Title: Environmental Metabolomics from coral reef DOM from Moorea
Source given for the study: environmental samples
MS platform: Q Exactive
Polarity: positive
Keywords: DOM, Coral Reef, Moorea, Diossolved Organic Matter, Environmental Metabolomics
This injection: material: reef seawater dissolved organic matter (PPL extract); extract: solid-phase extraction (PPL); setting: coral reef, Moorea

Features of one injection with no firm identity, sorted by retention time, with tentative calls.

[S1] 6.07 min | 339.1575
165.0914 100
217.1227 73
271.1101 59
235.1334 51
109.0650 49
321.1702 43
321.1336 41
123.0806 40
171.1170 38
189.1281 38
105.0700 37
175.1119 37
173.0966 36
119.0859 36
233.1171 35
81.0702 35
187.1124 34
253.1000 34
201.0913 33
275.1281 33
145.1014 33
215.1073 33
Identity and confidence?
Fragments with one fitting formula: 171.1170 C13H15+, 165.0914 C10H13O2+, 145.1014 C11H13+, 123.0806 C8H11O+, 119.0859 C9H11+, 109.0650 C7H9O+, 105.0700 C8H9+, 81.0702 C6H9+.

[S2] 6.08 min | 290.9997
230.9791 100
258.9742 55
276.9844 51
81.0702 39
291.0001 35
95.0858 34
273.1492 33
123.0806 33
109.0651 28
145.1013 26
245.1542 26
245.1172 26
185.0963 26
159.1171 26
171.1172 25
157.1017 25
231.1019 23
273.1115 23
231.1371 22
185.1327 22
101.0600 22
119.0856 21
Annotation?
Losses from the precursor: CH4O to 258.9742, C2H4O2 to 230.9791. Fragments with one fitting formula: 81.0702 C6H9+.

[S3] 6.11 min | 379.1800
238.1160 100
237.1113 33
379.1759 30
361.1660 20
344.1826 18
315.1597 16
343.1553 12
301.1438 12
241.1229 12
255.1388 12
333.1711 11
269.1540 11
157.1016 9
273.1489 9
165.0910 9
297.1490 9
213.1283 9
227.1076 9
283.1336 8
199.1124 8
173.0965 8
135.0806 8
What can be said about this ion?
Fragments with one fitting formula: 157.1016 C12H13+, 135.0806 C9H11O+.

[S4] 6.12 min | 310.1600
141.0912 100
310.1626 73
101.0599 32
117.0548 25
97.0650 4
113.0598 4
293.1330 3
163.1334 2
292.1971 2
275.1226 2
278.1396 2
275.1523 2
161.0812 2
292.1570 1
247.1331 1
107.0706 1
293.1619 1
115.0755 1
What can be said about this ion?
Fragments with one fitting formula: 141.0912 C8H13O2+, 117.0548 C5H9O3+, 101.0599 C5H9O2+.

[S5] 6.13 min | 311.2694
252.1961 100 C15H26NO2+ loss of C3H9N
86.0602 15 C4H8NO+
142.0947 14
141.0913 10 C8H13O2+
107.0857 8 C8H11+
101.0599 7 C5H9O2+
93.0700 7 C7H9+
81.0701 6 C6H9+
234.1855 6 C15H24NO+ loss of C3H11NO
293.1385 5
149.1329 5 C11H17+
117.0548 5
79.0545 4 C6H7+
187.1120 4
233.1172 4
247.1334 4
164.1072 4
121.1013 4
145.1017 4
215.1070 4
173.0966 4
191.1070 3
What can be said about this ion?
Composition C18H35N2O2+; not identified further. A better scan would help confirm this. Confidence 0.97.

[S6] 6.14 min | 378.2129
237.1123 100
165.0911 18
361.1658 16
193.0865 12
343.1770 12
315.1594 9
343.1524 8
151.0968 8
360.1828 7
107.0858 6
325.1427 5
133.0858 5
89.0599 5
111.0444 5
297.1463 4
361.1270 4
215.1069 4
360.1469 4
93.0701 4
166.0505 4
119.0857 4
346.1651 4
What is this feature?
Likely formula C17H28O8 ([M+NH4]+, ion C17H32NO8+). Much of the strong signal is not assigned to this ion.

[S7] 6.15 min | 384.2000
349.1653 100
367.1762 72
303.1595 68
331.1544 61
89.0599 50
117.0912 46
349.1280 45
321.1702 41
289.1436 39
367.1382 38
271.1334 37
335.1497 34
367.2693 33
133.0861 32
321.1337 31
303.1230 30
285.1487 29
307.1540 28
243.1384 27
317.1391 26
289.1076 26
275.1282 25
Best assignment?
Fragments with one fitting formula: 133.0861 C6H13O3+, 117.0912 C6H13O2+, 89.0599 C4H9O2+.

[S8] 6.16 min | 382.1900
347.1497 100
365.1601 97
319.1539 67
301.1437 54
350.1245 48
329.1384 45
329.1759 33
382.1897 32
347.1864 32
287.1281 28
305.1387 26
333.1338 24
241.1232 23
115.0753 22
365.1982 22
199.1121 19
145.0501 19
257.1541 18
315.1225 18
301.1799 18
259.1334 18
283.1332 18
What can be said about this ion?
Reads as metal adduct ion. Confidence 0.83.
